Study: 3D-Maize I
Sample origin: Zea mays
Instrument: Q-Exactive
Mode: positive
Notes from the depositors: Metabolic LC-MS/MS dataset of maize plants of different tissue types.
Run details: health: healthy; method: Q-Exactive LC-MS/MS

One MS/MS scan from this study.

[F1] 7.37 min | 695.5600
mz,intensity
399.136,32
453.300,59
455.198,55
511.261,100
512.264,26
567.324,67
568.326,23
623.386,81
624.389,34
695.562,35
Tentative composition C43H76NaO5+. Another ion of the same compound would help confirm this. Much of the strong signal is not assigned to this ion.
